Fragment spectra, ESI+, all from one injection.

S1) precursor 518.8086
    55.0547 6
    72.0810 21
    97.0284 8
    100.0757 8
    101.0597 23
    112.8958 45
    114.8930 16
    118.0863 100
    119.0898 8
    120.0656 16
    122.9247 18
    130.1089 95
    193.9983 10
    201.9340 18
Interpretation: Low-mass fragments fit 120.0656 C4H10NO3+, 118.0863 C5H12NO2+, 101.0597 C5H9O2+, 100.0757 C5H10NO+, 97.0284 C5H5O2+, 72.0810 C4H10N+, 55.0547 C4H7+. No formula scored well. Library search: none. tR 15 s.

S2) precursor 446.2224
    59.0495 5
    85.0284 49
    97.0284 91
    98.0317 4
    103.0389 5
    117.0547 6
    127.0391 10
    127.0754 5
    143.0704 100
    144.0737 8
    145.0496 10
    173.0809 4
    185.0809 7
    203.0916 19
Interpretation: Candidate ion formulas, none certain: C17H36NO12+ 0.80. If right, neutral C17H32O12, [M+NH4]+. If C17H36NO12+: assigned ions: 203.0916 C9H15O5+, 185.0809 C9H13O4+, 173.0809 C8H13O4+, 145.0496 C6H9O4+, 143.0704 C7H11O3+, 127.0754 C7H11O2+, 127.0391 C6H7O3+, 117.0547 C5H9O3+, 103.0389 C4H7O3+, 97.0284 C5H5O2+, 85.0284 C4H5O2+, 59.0495 C3H7O+. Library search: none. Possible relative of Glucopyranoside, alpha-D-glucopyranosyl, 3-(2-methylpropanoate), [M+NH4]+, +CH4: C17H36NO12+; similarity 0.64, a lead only. tR 26 s.

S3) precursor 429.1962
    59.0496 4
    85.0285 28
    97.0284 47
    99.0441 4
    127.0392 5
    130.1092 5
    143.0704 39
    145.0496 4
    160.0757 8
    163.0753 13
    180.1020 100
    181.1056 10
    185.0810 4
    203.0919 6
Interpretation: Low-mass fragments fit 143.0704 C7H11O3+, 127.0392 C6H7O3+, 97.0284 C5H5O2+, 85.0285 C4H5O2+. No formula scored well. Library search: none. tR 27 s.

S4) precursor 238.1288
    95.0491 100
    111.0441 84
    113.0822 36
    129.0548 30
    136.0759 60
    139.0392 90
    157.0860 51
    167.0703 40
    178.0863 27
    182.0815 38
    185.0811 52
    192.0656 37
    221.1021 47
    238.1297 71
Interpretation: Neutral losses: NH3 to 221.1021. Low-mass fragments fit 113.0822 C4H9N4+. No formula scored well. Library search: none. tR 27 s.

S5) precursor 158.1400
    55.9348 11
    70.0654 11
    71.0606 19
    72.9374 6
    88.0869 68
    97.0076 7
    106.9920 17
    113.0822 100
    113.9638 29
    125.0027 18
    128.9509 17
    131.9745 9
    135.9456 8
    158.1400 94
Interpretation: Tentative composition C6H16N5+. tR 28 s.
Peaks: 70.0654 C4H8N+; 71.0606 C3H7N2+; 88.0869 C3H10N3+; 113.0822 C4H9N4+; 158.1400 C6H16N5+ precursor

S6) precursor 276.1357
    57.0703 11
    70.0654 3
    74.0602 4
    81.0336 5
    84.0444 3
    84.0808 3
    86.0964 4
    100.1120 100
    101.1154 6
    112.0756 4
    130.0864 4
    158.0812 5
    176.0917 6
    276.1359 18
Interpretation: Candidate ion formulas, none certain: C12H23NO4P+ 0.63. If C12H23NO4P+: assigned ions: 100.1120 C6H14N+, 81.0336 C5H5O+, 74.0602 C3H8NO+, 57.0703 C4H9+. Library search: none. tR 33 s.

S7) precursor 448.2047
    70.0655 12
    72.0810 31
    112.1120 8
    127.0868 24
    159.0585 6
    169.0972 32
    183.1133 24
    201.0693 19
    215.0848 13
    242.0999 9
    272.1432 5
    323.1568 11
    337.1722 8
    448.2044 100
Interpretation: Candidate ion formulas, none certain: C26H30N3O2S+ 0.80. If right, neutral C26H29N3O2S, [M+H]+. If C26H30N3O2S+: fragments: 323.1568 C20H23N2S+, 242.0999 C15H16NS+, 183.1133 C9H15N2O2+, 169.0972 C8H13N2O2+, 159.0585 C6H11N2OS+, 127.0868 C6H11N2O+, 112.1120 C7H14N+, 72.0810 C4H10N+, 70.0655 C4H8N+. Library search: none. tR 35 s.

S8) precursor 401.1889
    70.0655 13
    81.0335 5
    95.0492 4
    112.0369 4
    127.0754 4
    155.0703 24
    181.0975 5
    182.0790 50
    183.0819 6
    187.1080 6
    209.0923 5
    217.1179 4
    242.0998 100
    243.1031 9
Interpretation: Likely formula C16H30N2O8 ([M+Na]+, ion C16H30N2NaO8+). This ion alone may not settle the call. tR 36 s.
Peaks: 70.0655 C4H8N+; 81.0335 C5H5O+; 95.0492 C6H7O+; 127.0754 C7H11O2+; 155.0703 C8H11O3+; 181.0975 C9H13N2O2+; 182.0790 C7H13NNaO3+; 187.1080 C8H15N2O3+; 209.0923 C10H13N2O3+; 217.1179 C9H17N2O4+; 242.0998 C9H17NNaO5+

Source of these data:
Source: Homo sapiens
Instrument: Q Exactive
Sample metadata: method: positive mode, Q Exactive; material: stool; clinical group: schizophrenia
Title: Schizophrenia and aging study
